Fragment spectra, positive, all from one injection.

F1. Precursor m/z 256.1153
strong (>30%): 256.1153 [precursor] 86.0965 [C5H12N+] 70.0653 [C4H8N+] 72.0811 [C4H10N+] 129.1024
medium (5-30%): 84.0809 [C5H10N+] 165.0550 [C9H9O3+ (CH10NNaO2 lost)] 110.0726 116.0718 57.0707 [C4H9+]
Interpretation: [M+Na]+ of C10H19NO5; best candidate, uncertain: Hopantenic acid, CC(C)(CO)C(O)C(=O)NCCCC(=O)O. Eluted at 97 s.
Chance of each structure for C10H19NO5 [M+Na]+: Hopantenic acid, CC(C)(CO)C(O)C(=O)NCCCC(=O)O, p=0.63; something else, p=0.37

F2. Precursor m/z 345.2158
strong (>30%): 86.0964 [C5H12N+] 200.1396 [C9H18N3O2+]
medium (5-30%): 70.0653 [C4H8N+] 72.0810 [C4H10N+] 199.1807 [C11H23N2O+] 155.1178 [C8H15N2O+] 183.1135 [C9H15N2O2+] 228.1342 [C10H18N3O3+] 215.1391 [C10H19N2O3+] 84.0808 [C5H10N+]
Interpretation: [M+H]+ of C15H28N4O5; a weak lead is Asn-Ile-Val, CCC(C)C(NC(=O)C(N)CC(N)=O)C(=O)NC(C(=O)O)C(C)C or something close to it. Eluted at 100 s.
Chance of each structure for C15H28N4O5 [M+H]+: Asn-Ile-Val, CCC(C)C(NC(=O)C(N)CC(N)=O)C(=O)NC(C(=O)O)C(C)C, p=0.29; Asn-Leu-Val, CC(C)CC(NC(=O)C(N)CC(N)=O)C(=O)NC(C(=O)O)C(C)C, p=0.07; something else, p=0.64

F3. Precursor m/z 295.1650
strong (>30%): 182.0117 86.0964 [C5H12N+] 136.0759 [C8H10NO+] 120.0822 70.0653 [C4H8N+] 295.1639 [precursor] 136.0067
medium (5-30%): 84.0809 [C5H10N+] 72.0810 [C4H10N+] 129.1023 [C6H13N2O+]
Interpretation: Likely formula C15H22N2O4 ([M+H]+, ion C15H23N2O4+). Eluted at 101 s.

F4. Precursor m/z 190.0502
strong (>30%): 162.0549 [C9H8NO2+ (CO lost)]
medium (5-30%): 167.9769 163.0582 146.0601 [C9H8NO+ (CO2 lost)] 139.9821 130.1231 105.9629 116.9662 120.0810 86.0964
Interpretation: Likely Kynurenic acid, O=C(O)c1cc(=O)c2ccccc2[nH]1 (C10H7NO3, [M+H]+). Class: Quinolines and derivatives. Eluted at 102 s.
Chance of each structure for C10H7NO3 [M+H]+: Kynurenic acid, O=C(O)c1cc(=O)c2ccccc2[nH]1, p=0.74; something else, p=0.26

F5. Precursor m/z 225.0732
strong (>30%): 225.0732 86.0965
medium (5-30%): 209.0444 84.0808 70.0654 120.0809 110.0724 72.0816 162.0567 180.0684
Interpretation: By mass alone: 120.0809 C8H10N+, 70.0654 C4H8N+. No confident formula. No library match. Eluted at 102 s.

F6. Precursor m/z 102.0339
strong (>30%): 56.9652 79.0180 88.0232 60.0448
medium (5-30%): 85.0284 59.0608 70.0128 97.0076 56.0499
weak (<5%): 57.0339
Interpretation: No confident formula. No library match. Eluted at 103 s.

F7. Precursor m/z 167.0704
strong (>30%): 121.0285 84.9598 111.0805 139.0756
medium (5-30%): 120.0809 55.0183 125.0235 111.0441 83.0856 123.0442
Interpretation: Losses from the precursor: CO to 139.0756, C3H6 to 125.0235, C2H6O to 121.0285. By mass alone: 55.0183 C3H3O+. No confident formula. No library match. Eluted at 104 s.

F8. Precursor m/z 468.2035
strong (>30%): 265.1581 [C19H21O+] 311.1633 [C20H23O3+]
medium (5-30%): 266.1614 122.0272 [C3H8NO2S+] 247.1477 [C19H19+] 86.0964 [C5H12N+] 70.0654 [C4H8N+] 312.1660 136.0757 [C8H10NO+] 187.1116 [C13H15O+]
Interpretation: Likely formula C23H33NO7S ([M+H]+, ion C23H34NO7S+). Eluted at 104 s.

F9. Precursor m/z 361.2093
strong (>30%): 85.0397 [C3H5N2O+]
medium (5-30%): 86.0964 [C5H12N+] 70.0654 [C4H8N+] 361.2068 [precursor] 72.0810 [C4H10N+] 118.0863 [C5H12NO2+] 185.1288 [C9H17N2O2+] 84.0808 [C5H10N+] 84.0444 [C4H6NO+] 201.0906 [C13H13O2+]
Interpretation: Best ion formula, uncertain: C15H29N4O6+. Another ion of the same compound would help confirm this. Eluted at 105 s.

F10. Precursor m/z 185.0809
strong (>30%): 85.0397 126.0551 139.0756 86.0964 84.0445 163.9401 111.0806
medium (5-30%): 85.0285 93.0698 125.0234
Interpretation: Losses from the precursor: CH2O2 to 139.0756, C2H2O3 to 111.0806. By mass alone: 93.0698 C7H9+, 85.0285 C4H5O2+. No confident formula. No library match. Eluted at 105 s.

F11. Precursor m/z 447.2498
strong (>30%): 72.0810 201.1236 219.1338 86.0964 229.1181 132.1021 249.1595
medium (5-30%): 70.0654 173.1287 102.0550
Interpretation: Tentative formulas, best first: C24H35N2O6+ (score 0.51, explains 93%). Top candidate: [M+H]+ of C24H34N2O6. If C24H35N2O6+: peaks explained: 249.1595 C14H21N2O2+, 229.1181 C10H17N2O4+, 219.1338 C9H19N2O4+, 201.1236 C9H17N2O3+, 173.1287 C8H17N2O2+, 132.1021 C6H14NO2+, 102.0550 C4H8NO2+, 86.0964 C5H12N+, 72.0810 C4H10N+, 70.0654 C4H8N+. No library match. Eluted at 108 s.

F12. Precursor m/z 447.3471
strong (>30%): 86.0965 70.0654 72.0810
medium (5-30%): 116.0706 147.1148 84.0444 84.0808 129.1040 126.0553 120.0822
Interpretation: By mass alone: 126.0553 C6H8NO2+, 116.0706 C5H10NO2+, 86.0965 C5H12N+, 84.0808 C5H10N+, 84.0444 C4H6NO+, 72.0810 C4H10N+, 70.0654 C4H8N+. No confident formula. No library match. Eluted at 112 s.

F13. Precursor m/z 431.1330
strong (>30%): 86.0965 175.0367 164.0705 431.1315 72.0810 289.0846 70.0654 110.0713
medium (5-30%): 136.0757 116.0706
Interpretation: By mass alone: 116.0706 C5H10NO2+, 86.0965 C5H12N+, 72.0810 C4H10N+, 70.0654 C4H8N+. No confident formula. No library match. Eluted at 119 s.

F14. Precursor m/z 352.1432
strong (>30%): 120.0115 [C3H6NO2S+]
medium (5-30%): 252.1049 [C13H18NO2S+] 334.1315 [C14H24NO6S+ (H2O lost)] 74.0061 [C2H4NS+] 298.1100 [C14H20NO4S+ (3 H2O lost)] 207.1129 120.0808 [C8H10N+] 86.0965 [C5H12N+] 149.0962 [C10H13O+] 352.1430 [precursor]
Interpretation: Likely formula C14H25NO7S ([M+H]+, ion C14H26NO7S+). Class: Carboxylic acids and derivatives. Eluted at 124 s.

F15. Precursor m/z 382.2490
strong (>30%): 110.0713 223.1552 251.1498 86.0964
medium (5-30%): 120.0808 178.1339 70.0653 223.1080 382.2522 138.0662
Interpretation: By mass alone: 120.0808 C8H10N+, 86.0964 C5H12N+, 70.0653 C4H8N+. No confident formula. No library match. Eluted at 124 s.

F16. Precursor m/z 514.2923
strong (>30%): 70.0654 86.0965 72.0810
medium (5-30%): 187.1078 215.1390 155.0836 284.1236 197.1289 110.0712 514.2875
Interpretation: By mass alone: 86.0965 C5H12N+, 72.0810 C4H10N+, 70.0654 C4H8N+. No confident formula. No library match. Eluted at 125 s.

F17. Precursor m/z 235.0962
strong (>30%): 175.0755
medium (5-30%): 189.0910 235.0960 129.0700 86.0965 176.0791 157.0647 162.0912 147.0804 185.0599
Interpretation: Losses from the precursor: CH2O2 to 189.0910, C2H4O2 to 175.0755. By mass alone: 129.0700 C10H9+, 86.0965 C5H12N+. No confident formula. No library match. Eluted at 126 s.

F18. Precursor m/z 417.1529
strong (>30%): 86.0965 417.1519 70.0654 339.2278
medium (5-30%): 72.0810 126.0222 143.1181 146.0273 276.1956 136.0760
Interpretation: By mass alone: 86.0965 C5H12N+, 72.0810 C4H10N+, 70.0654 C4H8N+. No confident formula. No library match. Eluted at 127 s.

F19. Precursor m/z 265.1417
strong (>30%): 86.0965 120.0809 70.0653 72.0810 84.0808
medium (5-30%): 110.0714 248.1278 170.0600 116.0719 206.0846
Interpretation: By mass alone: 120.0809 C8H10N+, 86.0965 C5H12N+, 84.0808 C5H10N+, 72.0810 C4H10N+, 70.0653 C4H8N+. No confident formula. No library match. Eluted at 129 s.

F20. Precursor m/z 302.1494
strong (>30%): 143.1180 [C7H15N2O+] 159.0916 [C10H11N2+] 86.0965 [C5H12N+] 285.1226 [C16H17N2O3+ (NH3 lost)]
medium (5-30%): 70.0654 [C4H8N+] 116.0707 [C5H10NO2+] 170.0600 [C11H8NO+] 171.1127 [C8H15N2O2+] 132.1021 [C6H14NO2+] 114.0550 [C5H8NO2+]
Interpretation: Likely trp-pro, NC(Cc1c[nH]c2ccccc12)C(=O)N1CCCC1C(=O)O or a close isomer (C16H19N3O3, [M+H]+). Class: Carboxylic acids and derivatives. Eluted at 129 s.
Chance of each structure for C16H19N3O3 [M+H]+: trp-pro, NC(Cc1c[nH]c2ccccc12)C(=O)N1CCCC1C(=O)O, p=0.80; something else, p=0.20

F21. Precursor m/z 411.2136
strong (>30%): 357.1807 [C20H25N2O4+ (3 H2O lost)] 86.0965 [C5H12N+] 70.0654 [C4H8N+] 136.0760 [C8H10NO+] 120.0809 [C8H10N+] 164.1070 [C10H14NO+]
medium (5-30%): 358.1839 72.0810 [C4H10N+] 200.1313 [C13H16N2+•] 198.0920 [C13H12NO+]
Interpretation: Likely formula C20H30N2O7 ([M+H]+, ion C20H31N2O7+). This scan alone may not settle the call. Eluted at 130 s.

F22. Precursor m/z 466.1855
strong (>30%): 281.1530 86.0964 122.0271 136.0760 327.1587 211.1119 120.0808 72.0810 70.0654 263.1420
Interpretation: By mass alone: 120.0808 C8H10N+, 86.0964 C5H12N+, 72.0810 C4H10N+, 70.0654 C4H8N+. Tentative formulas, best first: C18H32N3O9S+ (score 0.09, explains 100%). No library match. Eluted at 130 s.

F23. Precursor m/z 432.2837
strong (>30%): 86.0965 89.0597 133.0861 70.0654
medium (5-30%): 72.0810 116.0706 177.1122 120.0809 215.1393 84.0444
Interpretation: By mass alone: 120.0809 C8H10N+, 116.0706 C5H10NO2+, 89.0597 C4H9O2+, 86.0965 C5H12N+, 84.0444 C4H6NO+, 72.0810 C4H10N+, 70.0654 C4H8N+. No confident formula. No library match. Eluted at 132 s.

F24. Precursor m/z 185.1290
strong (>30%): 185.1287 [precursor] 126.0551 [C6H8NO2+ (C3H9N lost)] 142.1228 [C8H16NO+ (HNCO lost)]
medium (5-30%): 86.0965 [C5H12N+ (C4H5NO2 lost)] 140.1090 84.0445 [C4H6NO+] 88.0216 163.9424 55.9348 144.0657
Interpretation: Likely formula C9H16N2O2 ([M+H]+, ion C9H17N2O2+). Eluted at 134 s.

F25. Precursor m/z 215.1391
strong (>30%): 154.1226 [C9H16NO+ (CH3NO2 lost)] 215.1394 [precursor] 155.1067 [C9H15O2+ (CH4N2O lost)] 172.1331 [C9H18NO2+ (HNCO lost)]
medium (5-30%): 168.1019 [C9H14NO2+ (CH5NO lost)] 109.1012 [C8H13+] 61.0400 95.0855 [C7H11+] 137.0964 [C9H13O+ (CH6N2O2 lost)] 70.0654 [C4H8N+]
Interpretation: Likely Dethiobiotin, CC1NC(=O)NC1CCCCCC(=O)O or a close isomer (C10H18N2O3, [M+H]+). Eluted at 135 s.
Chance of each structure for C10H18N2O3 [M+H]+: Dethiobiotin, CC1NC(=O)NC1CCCCCC(=O)O, p=0.48; something else, p=0.52

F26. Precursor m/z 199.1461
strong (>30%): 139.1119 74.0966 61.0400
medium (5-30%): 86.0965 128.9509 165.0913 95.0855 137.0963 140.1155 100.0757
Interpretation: By mass alone: 95.0855 C7H11+, 86.0965 C5H12N+, 74.0966 C4H12N+. No confident formula. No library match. Eluted at 137 s.

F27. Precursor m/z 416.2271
strong (>30%): 86.0964 [C5H12N+] 72.0810 [C4H10N+] 70.0654 [C4H8N+]
medium (5-30%): 202.1075 110.0713 [C5H8N3+] 216.1229 [C10H18NO4+] 416.2283 [precursor] 120.0808 [C8H10N+] 123.1168 [C9H15+] 84.0808 [C5H10N+]
Interpretation: Likely formula C21H29N5O4 ([M+H]+, ion C21H30N5O4+). This scan alone may not settle the call. Eluted at 137 s.

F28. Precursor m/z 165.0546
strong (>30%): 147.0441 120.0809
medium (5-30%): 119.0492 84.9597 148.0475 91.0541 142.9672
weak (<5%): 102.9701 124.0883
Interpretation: Losses from the precursor: H2O to 147.0441, CH2O2 to 119.0492. By mass alone: 91.0541 C7H7+. No confident formula. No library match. Eluted at 142 s.

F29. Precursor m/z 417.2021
strong (>30%): 236.1278 [C13H18NO3+] 86.0965 [C5H12N+] 72.0810 [C4H10N+] 253.1543 [C13H21N2O3+]
medium (5-30%): 417.2017 [precursor] 70.0653 [C4H8N+] 123.0441 [C7H7O2+] 165.0547 [C9H9O3+] 237.1311 159.0917 [C10H11N2+]
Interpretation: Likely formula C22H28N2O6 ([M+H]+, ion C22H29N2O6+). Eluted at 142 s.
Chance of each structure for C22H28N2O6 [M+H]+: O=C(CCc1ccc(O)c(O)c1)NCCCCNC(=O)CCc1ccc(O)c(O)c1 (in silico), p=0.15; O=C(CCc1ccc(O)cc1O)NCCCCNC(=O)CCc1ccc(O)cc1O, p=0.05; something else, p=0.80

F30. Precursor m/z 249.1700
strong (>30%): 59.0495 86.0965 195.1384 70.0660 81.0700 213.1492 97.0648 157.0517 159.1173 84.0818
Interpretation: Losses from the precursor: 2 H2O to 213.1492, 3 H2O to 195.1384. By mass alone: 86.0965 C5H12N+, 84.0818 C5H10N+, 70.0660 C4H8N+, 59.0495 C3H7O+. No confident formula. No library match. Eluted at 143 s.

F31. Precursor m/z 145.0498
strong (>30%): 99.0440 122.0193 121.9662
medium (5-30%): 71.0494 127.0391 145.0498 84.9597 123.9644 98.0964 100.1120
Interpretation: Composition C6H9O4+; not identified further. Much of the strong signal is not assigned to this ion. Eluted at 146 s.

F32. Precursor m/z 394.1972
strong (>30%): 86.0965 [C5H12N+] 120.0809 [C8H10N+]
medium (5-30%): 70.0654 [C4H8N+] 229.1184 [C10H17N2O4+] 200.1398 [C9H18N3O2+] 166.0863 [C9H12NO2+] 72.0810 [C4H10N+] 201.1266 [C14H17O+] 183.1130 [C9H15N2O2+] 136.0760 [C8H10NO+]
Interpretation: Likely formula C19H27N3O6 ([M+H]+, ion C19H28N3O6+). Eluted at 151 s.
Chance of each structure for C19H27N3O6 [M+H]+: Ile-Asp-Phe, CCC(C)C(N)C(=O)NC(CC(=O)O)C(=O)NC(Cc1ccccc1)C(=O)O, p=0.20; Leu-Asp-Phe, CC(C)CC(N)C(=O)NC(CC(=O)O)C(=O)NC(Cc1ccccc1)C(=O)O, p=0.11; something else, p=0.69

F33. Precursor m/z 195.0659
strong (>30%): 177.0547 [C10H9O3+ (H2O lost)] 145.0285 [C9H5O2+ (CH6O2 lost)] 133.1013
medium (5-30%): 135.0441 [C8H7O2+ (C2H4O2 lost)] 91.0541 [C7H7+] 109.1013 151.1116 178.0579 107.0854 [C8H11+ (C2O4 lost)] 67.0545 [C5H7+]
Interpretation: Likely formula C10H10O4 ([M+H]+, ion C10H11O4+). Eluted at 152 s.

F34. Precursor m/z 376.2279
strong (>30%): 86.0964 [C5H12N+] 70.0654 [C4H8N+] 120.0808 [C8H10N+] 116.0707 [C5H10NO2+] 233.1654 [C14H21N2O+]
medium (5-30%): 263.1390 72.0810 [C4H10N+] 126.0235 261.1596 [C15H21N2O2+] 84.0808 [C5H10N+]
Interpretation: Likely formula C17H33N3O4S ([M+H]+, ion C17H34N3O4S+). This scan alone may not settle the call. Eluted at 152 s.

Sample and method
Source: Mus musculus
Mass spectrometer: Q-Exactive
Preparation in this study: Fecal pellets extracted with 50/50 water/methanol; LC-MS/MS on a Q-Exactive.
Sample metadata: setting: In chamber; treatment: intermittent hypoxia (IHH); latitude and longitude as deposited: 32.84 N, 117.26 W; extract: 50/50 water/methanol; time: collection 11; cage: 2; genotype: LDLR knockout; medium: high-fat diet; material: feces; dose: 8 weeks
Dataset: Mouse Fecal Metabolites
Keywords: Mouse, Fecal, Feces
